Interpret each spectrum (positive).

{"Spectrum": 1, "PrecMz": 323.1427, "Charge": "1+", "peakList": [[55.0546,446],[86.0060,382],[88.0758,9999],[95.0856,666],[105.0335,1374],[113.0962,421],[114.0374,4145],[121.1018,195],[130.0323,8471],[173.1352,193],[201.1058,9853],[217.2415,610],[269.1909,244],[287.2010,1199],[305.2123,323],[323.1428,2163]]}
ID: Formula candidates: C16H23N2O3S+ (score 0.89, explains 82%). If right, neutral C16H22N2O3S, [M+H]+. Under C16H23N2O3S+: main product ions: 201.1058 C9H17N2OS+, 130.0323 C5H8NOS+, 114.0374 C5H8NS+, 113.0962 C7H13O+, 105.0335 C7H5O+, 95.0856 C7H11+, 88.0758 C4H10NO+, 55.0546 C4H7+. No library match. Observed at 59 s. CE 30.

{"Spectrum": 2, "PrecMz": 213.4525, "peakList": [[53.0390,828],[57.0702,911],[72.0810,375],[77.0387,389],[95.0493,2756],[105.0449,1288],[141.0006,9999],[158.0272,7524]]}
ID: Formula: undetermined. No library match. Observed at 118 s. CE 30.

{"Spectrum": 3, "PrecMz": 189.1276, "peakList": [[55.0183,867,"C3H3O+"],[57.0338,1116,"C3H5O+"],[69.0337,1188,"C4H5O+"],[71.0129,521],[79.0544,871,"C6H7+"],[87.0442,852],[101.0235,1739],[105.0700,1155,"C8H9+"],[107.0856,1167,"C8H11+"],[115.0392,1997],[119.0856,2069,"C9H11+"],[124.1123,4541],[125.0600,1350],[129.0182,944],[131.0857,3401,"C10H11+"],[133.1015,486,"C10H13+"],[143.0856,834,"C11H11+"],[145.1013,1564,"C11H13+"],[147.0806,1119,"C10H11O+"],[147.1170,6284,"C11H15+"],[156.0935,1421,"C12H12+•"],[157.0134,2104],[161.1325,1163,"C12H17+"],[165.0217,2245],[171.1172,3579,"C13H15+"],[172.1156,3247],[174.1041,646,"C12H14O+•"],[189.1272,9999,"precursor"]]}
ID: Ion formula probably C13H17O+. May be an in-source fragment. Confidence 0.87. Observed at 155 s. CE 30.

{"Spectrum": 4, "PrecMz": 756.5542, "Charge": "1+", "peakList": [[60.0811,218],[86.0965,887,"C5H12N+"],[125.0000,430,"C2H6O4P+"],[184.0735,9999,"C5H15NO4P+"],[756.5546,456,"precursor"]]}
ID: C42H79NO8P+; most likely C42H78NO8P as [M+H]+. No structure assigned. Class: Glycerophospholipids. Confidence 0.93. Observed at 177 s. CE 30.

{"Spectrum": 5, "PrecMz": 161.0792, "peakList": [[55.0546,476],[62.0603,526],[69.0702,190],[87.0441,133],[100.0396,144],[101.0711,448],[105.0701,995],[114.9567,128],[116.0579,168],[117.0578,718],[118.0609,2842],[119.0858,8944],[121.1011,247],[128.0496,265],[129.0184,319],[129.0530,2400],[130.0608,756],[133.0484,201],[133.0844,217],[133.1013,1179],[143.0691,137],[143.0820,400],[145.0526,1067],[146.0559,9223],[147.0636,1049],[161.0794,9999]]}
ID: The ion is C10H10NO+. The selected precursor is its M+1 isotope peak. The spectrum may be mixed. Observed at 180 s. CE 30.

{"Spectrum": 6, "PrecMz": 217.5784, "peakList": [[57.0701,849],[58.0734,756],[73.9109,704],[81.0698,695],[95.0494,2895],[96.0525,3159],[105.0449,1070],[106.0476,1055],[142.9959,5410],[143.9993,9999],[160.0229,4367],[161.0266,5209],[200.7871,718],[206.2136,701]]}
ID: Formula: undetermined. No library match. Observed at 184 s. CE 30.

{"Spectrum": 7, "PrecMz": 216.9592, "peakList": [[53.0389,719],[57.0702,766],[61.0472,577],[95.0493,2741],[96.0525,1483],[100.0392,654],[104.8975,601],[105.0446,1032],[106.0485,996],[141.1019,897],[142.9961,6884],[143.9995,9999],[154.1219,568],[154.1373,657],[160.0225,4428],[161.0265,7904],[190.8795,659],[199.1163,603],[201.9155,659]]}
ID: Formula: undetermined. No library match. Observed at 185 s. CE 30.

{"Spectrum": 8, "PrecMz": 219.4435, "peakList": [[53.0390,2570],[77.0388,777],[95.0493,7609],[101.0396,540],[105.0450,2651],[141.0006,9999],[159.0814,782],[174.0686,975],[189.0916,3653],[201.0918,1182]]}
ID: Formula: undetermined. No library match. Observed at 186 s. CE 30.

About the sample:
Organism: Arabidopsis thaliana
MS platform: Thermo Q Exactive HF hybrid Orbitrap
Material: plant tissue
Method: HILIC amide, positive mode
Title: Arabidopsis Nit1 knockout metabolomics
Repository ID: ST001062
